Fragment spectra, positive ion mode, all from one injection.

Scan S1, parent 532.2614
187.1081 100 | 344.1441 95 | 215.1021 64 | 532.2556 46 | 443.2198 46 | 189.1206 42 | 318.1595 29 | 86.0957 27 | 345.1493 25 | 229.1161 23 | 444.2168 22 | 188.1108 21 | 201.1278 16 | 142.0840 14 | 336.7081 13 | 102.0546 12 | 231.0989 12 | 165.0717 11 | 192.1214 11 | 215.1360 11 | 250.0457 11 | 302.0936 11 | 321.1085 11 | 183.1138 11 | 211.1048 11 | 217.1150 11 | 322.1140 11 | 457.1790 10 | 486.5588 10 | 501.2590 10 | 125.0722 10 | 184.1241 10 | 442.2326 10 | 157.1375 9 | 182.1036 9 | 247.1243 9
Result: By mass alone: 102.0546 C4H8NO2+, 86.0957 C5H12N+. Possible markers: 86.0957 (leucine or isoleucine immonium). Retention 126 s.

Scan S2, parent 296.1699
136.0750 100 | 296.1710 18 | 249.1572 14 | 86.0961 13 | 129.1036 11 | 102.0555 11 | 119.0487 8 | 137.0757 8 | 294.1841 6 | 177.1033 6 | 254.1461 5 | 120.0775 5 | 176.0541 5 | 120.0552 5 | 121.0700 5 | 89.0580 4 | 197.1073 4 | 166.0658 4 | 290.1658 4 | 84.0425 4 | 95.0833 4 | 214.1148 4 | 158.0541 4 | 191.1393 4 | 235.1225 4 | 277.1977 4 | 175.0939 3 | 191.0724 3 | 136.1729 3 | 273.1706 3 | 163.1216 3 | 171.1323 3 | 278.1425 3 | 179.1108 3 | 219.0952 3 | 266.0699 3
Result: By mass alone: 86.0961 C5H12N+. Formula candidates: C12H26NO7+ 0.13. Retention 123 s.

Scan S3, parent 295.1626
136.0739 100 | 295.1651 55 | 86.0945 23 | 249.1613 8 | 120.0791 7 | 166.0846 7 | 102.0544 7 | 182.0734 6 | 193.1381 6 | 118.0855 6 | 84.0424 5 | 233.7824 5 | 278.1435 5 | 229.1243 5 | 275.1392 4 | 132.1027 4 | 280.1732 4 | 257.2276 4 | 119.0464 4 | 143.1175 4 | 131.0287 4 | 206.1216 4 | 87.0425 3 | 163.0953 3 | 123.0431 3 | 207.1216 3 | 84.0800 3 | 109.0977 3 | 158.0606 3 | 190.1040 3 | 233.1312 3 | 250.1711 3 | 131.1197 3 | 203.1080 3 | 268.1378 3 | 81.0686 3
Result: By mass alone: 120.0791 C8H10N+, 118.0855 C5H12NO2+, 102.0544 C4H8NO2+. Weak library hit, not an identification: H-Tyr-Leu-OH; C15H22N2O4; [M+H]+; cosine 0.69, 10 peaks. Retention 122 s.

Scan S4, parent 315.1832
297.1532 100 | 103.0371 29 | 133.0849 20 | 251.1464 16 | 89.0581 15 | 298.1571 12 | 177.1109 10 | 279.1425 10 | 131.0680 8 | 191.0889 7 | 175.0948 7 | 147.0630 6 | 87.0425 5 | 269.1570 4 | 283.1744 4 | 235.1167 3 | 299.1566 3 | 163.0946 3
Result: Reads as magnesium adduct ion (MgC15H31O3S+). Estimated probability 0.50. Retention 128 s.

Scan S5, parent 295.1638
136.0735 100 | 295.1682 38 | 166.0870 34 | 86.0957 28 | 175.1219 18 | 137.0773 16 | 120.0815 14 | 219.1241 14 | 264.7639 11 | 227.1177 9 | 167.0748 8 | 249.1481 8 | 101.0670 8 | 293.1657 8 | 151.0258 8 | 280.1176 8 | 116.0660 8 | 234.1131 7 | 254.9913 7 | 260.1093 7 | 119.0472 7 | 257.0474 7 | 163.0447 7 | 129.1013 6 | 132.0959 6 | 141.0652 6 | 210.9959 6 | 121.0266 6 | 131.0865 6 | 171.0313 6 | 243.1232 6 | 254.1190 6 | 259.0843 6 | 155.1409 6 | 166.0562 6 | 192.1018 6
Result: Composition C15H23N2O4+; not identified further. Retention 120 s.

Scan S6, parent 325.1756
325.1724 100 (precursor) | 207.1120 25 (C11H15N2O2+ (loss of C5H10O3)) | 208.1176 5 | 103.0372 5 (C4H7O3+) | 174.1106 4 (C8H16NO3+ (loss of C8H9NO2)) | 116.0701 4 (C5H10NO2+) | 189.1015 3 (C11H13N2O+ (loss of C5H12O4)) | 208.0773 3 | 278.1533 3 | 163.0884 3 | 224.9787 3 | 323.1232 3 | 177.9817 3 | 239.1207 3 | 102.0527 3 | 201.1247 3 | 263.9118 3 | 126.0874 2 | 197.0843 2 | 228.0263 2 | 231.0963 2 (C9H15N2O5+ (loss of C7H10)) | 157.0567 2 | 175.0967 2 | 272.1165 2 | 146.0464 2 | 165.9890 2 | 212.9611 2 | 216.0317 2 | 223.1059 2 (C11H15N2O3+ (loss of C5H10O2)) | 289.9032 2 | 103.0712 2 | 125.0698 2 (C6H9N2O+) | 212.0556 2 | 308.1152 2 | 84.0786 2 | 147.0839 2
Result: C16H25N2O5+; most likely C16H24N2O5 as [M+H]+. No structure assigned. This scan alone may not settle the call. Estimated probability 0.73. Retention 131 s.

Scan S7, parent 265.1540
120.0797 100 (C8H10N+ (loss of C6H11NO3)) | 265.1545 28 (precursor) | 86.0938 13 | 130.0500 12 | 104.0515 11 | 105.0551 9 | 229.1355 8 | 84.0466 8 | 120.8466 7 | 121.0831 7 | 91.0542 7 (C7H7+ (loss of C7H14N2O3)) | 106.0456 6 | 131.0481 6 (C9H7O+ (loss of C5H14N2O2)) | 129.0986 5 | 148.0854 5 | 211.1122 5 | 215.1432 5 | 132.0997 5 | 161.0970 4 | 227.1012 4 | 263.1465 4 | 147.0630 4 | 220.1544 4 | 136.0738 4 (C8H10NO+ (loss of C6H11NO2)) | 220.1148 4 | 204.1380 4 | 251.0858 4 | 139.0758 4 | 218.1260 4 | 252.0718 4 | 173.0450 4 | 185.1023 4 | 156.0740 3 | 219.1467 3 | 245.0950 3 | 141.0684 3
Result: C14H21N2O3+; most likely C14H20N2O3 as [M+H]+. No structure assigned. Class: Carboxylic acids and derivatives. Estimated probability 0.84. Retention 123 s.

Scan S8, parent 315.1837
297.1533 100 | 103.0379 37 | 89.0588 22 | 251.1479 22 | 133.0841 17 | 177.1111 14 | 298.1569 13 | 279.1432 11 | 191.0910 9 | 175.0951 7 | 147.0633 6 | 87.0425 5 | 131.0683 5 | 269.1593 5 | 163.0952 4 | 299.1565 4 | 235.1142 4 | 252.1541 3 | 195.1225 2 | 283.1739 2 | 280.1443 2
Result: Reads as magnesium adduct ion (MgC15H31O3S+). Estimated probability 0.50. Retention 129 s.

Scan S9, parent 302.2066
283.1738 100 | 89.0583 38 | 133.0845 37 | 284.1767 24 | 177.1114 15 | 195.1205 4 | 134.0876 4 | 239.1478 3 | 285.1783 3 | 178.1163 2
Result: Reads as magnesium adduct ion (MgC16H31O2Na+). Estimated probability 0.53. Retention 128 s.

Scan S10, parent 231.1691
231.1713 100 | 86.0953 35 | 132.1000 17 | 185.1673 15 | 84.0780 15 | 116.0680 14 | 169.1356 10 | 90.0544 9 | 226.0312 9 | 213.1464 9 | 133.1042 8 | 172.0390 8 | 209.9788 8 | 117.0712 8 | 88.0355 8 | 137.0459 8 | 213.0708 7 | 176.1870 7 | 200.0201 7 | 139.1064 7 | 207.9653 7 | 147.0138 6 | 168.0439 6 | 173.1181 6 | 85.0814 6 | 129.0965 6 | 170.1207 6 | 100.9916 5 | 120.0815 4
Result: By mass alone: 90.0544 C3H8NO2+, 86.0953 C5H12N+. Possible markers: 86.0953 (leucine or isoleucine immonium). Retention 114 s.

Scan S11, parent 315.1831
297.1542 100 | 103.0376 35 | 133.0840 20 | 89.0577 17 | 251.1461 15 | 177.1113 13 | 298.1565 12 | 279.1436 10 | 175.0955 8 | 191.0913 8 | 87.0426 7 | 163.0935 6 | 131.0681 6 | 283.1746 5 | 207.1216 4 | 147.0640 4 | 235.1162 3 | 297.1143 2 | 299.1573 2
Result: Reads as magnesium adduct ion (MgC15H31O3S+). Estimated probability 0.50. Retention 127 s.

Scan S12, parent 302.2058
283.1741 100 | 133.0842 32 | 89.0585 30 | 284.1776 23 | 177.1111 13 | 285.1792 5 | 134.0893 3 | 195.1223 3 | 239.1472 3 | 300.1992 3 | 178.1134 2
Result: Reads as magnesium adduct ion (MgC16H31O2Na+). Estimated probability 0.53. Retention 126 s.

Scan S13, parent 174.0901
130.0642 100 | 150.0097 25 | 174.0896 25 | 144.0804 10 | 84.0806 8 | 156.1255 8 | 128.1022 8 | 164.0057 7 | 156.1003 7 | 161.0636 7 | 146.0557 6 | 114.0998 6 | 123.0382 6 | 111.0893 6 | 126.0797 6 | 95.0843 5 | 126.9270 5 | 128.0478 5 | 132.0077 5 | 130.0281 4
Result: Formula candidates: C11H12NO+ 0.59. Under C11H12NO+: peaks explained: 144.0804 C10H10N+, 130.0642 C9H8N+, 128.0478 C9H6N+. Retention 116 s.

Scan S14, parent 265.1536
120.0793 100 (C8H10N+ (loss of C6H11NO3)) | 265.1519 28 (precursor) | 130.0471 17 | 121.0820 7 | 84.0447 6 (C4H6NO+ (loss of C10H15NO2)) | 147.0755 6 (C5H11N2O3+ (loss of C9H10)) | 248.0912 6 | 104.0536 5 | 91.0532 5 (C7H7+ (loss of C7H14N2O3)) | 118.0859 5 (C5H12NO2+ (loss of C9H9NO)) | 129.0634 5 | 84.0792 4 | 219.1445 4 | 121.0635 4 | 137.0585 3 | 224.8333 3 | 247.0774 3 | 207.0726 3 | 88.0379 3 | 219.1143 3 | 152.0867 2 | 106.0496 2 | 133.0990 2 | 252.7740 2 | 237.1008 2
Result: C14H21N2O3+; most likely C14H20N2O3 as [M+H]+. No structure assigned. This scan alone may not settle the call. Estimated probability 0.90. Retention 125 s.
Possible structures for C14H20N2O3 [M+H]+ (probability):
Phenylalanylvaline, CC(C)C(NC(=O)C(N)Cc1ccccc1)C(=O)O, p=14%
other, p=86%

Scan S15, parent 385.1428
237.0567 100 (C12H13O3S+ (loss of C5H12N2O3)) | 385.1412 86 (precursor) | 326.1052 53 | 181.0847 38 (C10H13O3+) | 225.0568 36 (C11H13O3S+ (loss of C6H12N2O3)) | 129.1019 25 (C6H13N2O+) | 238.0585 25 | 295.0853 14 (C14H17NO4S+•) | 209.0244 13 (C10H9O3S+ (loss of C7H16N2O3)) | 207.0815 13 (C12H15OS+ (loss of C5H10N2O5)) | 206.0812 12 (C14H10N2+•) | 194.0354 12 | 207.1018 12 (C15H13N+•) | 179.0188 11 (C8H5NO4+•) | 314.1014 11 | 158.0876 11 | 171.0760 11 | 184.1048 10 | 239.0680 10 | 176.0819 10 (C11H12O2+•) | 206.0487 10 (C10H10N2OS+•) | 90.0818 9 | 116.0752 9 | 283.1711 9 | 358.1752 9 | 167.0647 9 (C4H11N2O5+) | 217.0293 9 | 250.1101 9 | 265.1230 9 (C15H21O2S+ (loss of C2H4N2O4)) | 163.0192 8 (C9H7OS+) | 183.1050 8 | 221.1180 8 | 227.0699 8 | 239.1038 8 | 324.9086 8 | 263.0267 8
Result: Tentative composition C17H25N2O6S+. This scan alone may not settle the call. Estimated probability 0.71. Retention 126 s.

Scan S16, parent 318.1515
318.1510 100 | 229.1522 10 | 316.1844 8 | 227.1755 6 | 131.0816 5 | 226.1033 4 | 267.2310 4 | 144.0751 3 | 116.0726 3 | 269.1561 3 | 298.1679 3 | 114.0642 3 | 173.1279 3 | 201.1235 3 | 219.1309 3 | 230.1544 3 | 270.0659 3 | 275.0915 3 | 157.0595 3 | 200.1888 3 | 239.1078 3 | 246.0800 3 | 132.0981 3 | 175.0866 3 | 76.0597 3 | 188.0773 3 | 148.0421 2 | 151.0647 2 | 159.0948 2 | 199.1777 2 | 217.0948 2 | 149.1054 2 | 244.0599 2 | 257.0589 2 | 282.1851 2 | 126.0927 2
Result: By mass alone: 157.0595 C6H9N2O3+, 149.1054 C9H13N2+, 144.0751 C5H10N3O2+. Retention 122 s.

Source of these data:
Sample origin: Homo sapiens
Instrument: maXis impact HD
Run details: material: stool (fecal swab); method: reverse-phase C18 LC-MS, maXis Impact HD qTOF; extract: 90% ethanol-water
Project: American Gut Phase 1 - Metabolomics
